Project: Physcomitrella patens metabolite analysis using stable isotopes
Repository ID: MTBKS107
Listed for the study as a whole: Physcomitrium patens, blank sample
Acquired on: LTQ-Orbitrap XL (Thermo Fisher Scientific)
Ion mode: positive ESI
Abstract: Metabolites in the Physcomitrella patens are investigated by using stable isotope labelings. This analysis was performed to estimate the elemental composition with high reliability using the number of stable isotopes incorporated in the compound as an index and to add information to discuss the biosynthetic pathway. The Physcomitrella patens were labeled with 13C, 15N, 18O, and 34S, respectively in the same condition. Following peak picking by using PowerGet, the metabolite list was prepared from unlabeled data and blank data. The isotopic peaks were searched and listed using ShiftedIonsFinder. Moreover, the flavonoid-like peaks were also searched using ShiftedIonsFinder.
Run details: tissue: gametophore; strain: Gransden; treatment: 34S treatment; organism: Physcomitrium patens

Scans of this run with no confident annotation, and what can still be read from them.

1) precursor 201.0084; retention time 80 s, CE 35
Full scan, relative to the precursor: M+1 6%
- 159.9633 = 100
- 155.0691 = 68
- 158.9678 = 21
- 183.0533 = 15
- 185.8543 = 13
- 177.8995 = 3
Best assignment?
Reads as inorganic or metal-containing ion.

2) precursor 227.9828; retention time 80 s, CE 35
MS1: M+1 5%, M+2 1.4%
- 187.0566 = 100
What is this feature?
Reads as inorganic or metal-containing ion. A better scan would help confirm this.

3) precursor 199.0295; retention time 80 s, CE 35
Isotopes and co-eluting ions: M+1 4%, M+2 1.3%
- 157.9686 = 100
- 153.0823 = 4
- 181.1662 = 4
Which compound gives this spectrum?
Reads as inorganic or metal-containing ion. A better scan would help confirm this.

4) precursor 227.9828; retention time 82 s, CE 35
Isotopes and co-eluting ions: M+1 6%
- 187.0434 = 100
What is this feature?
Reads as inorganic or metal-containing ion. A better scan would help confirm this.

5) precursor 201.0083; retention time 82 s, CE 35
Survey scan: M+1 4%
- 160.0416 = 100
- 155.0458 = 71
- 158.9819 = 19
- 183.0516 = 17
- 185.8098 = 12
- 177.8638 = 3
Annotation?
Reads as inorganic or metal-containing ion. A better scan would help confirm this.

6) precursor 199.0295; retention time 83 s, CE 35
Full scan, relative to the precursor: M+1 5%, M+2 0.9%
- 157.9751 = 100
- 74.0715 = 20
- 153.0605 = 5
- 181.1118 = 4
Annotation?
Reads as inorganic or metal-containing ion. A better scan would help confirm this.

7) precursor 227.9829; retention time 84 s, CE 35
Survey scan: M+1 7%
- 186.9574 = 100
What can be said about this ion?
Reads as inorganic or metal-containing ion. A better scan would help confirm this.

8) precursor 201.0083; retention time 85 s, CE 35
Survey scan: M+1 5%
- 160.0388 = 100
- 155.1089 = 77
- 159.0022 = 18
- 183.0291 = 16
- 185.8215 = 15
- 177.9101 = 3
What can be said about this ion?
Reads as inorganic or metal-containing ion. A better scan would help confirm this.

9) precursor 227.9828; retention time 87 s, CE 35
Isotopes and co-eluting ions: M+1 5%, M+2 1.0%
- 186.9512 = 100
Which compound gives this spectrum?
Reads as inorganic or metal-containing ion. A better scan would help confirm this.

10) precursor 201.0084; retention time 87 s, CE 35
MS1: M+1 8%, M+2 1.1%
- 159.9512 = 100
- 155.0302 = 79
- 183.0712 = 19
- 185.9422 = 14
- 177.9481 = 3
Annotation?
Reads as inorganic or metal-containing ion. A better scan would help confirm this.

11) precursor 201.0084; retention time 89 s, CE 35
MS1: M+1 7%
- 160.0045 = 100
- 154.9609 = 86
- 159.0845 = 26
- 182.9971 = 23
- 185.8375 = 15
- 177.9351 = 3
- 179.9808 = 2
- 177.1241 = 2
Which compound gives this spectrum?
Reads as inorganic or metal-containing ion. A better scan would help confirm this.

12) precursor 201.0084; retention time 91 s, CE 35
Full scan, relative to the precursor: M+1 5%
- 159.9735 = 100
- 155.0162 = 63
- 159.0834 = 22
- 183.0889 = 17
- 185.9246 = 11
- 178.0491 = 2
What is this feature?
Reads as inorganic or metal-containing ion. A better scan would help confirm this.

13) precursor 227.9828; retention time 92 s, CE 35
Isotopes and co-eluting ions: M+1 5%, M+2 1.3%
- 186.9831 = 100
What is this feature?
Reads as inorganic or metal-containing ion. A better scan would help confirm this.

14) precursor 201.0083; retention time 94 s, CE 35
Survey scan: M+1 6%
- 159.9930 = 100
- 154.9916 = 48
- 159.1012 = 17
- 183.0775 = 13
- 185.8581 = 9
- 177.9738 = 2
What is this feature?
Reads as inorganic or metal-containing ion. A better scan would help confirm this.

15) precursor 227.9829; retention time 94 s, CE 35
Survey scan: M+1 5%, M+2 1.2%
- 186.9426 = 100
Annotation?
Reads as inorganic or metal-containing ion. A better scan would help confirm this.

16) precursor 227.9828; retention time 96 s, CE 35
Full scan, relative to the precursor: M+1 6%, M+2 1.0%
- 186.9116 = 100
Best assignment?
Reads as inorganic or metal-containing ion. A better scan would help confirm this.

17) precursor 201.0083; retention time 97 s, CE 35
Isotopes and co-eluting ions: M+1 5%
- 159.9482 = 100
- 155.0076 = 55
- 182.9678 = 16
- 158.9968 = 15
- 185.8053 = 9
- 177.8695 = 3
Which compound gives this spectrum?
Reads as inorganic or metal-containing ion. A better scan would help confirm this.

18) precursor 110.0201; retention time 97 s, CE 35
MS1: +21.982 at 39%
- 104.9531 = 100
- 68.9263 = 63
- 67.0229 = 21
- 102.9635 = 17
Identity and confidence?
Reads as inorganic or metal-containing ion.

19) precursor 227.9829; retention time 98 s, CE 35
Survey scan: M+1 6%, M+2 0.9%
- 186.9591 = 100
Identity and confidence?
Reads as inorganic or metal-containing ion. A better scan would help confirm this.

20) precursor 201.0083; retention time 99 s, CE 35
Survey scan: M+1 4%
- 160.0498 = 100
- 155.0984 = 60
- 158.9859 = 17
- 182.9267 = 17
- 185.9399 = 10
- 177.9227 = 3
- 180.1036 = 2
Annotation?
Reads as inorganic or metal-containing ion. A better scan would help confirm this.

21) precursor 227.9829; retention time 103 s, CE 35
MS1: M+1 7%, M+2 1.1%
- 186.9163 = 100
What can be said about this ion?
Reads as inorganic or metal-containing ion.

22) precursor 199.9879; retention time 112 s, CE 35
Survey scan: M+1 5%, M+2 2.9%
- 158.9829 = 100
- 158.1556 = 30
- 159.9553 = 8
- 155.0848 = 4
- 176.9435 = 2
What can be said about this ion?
Reads as inorganic or metal-containing ion.
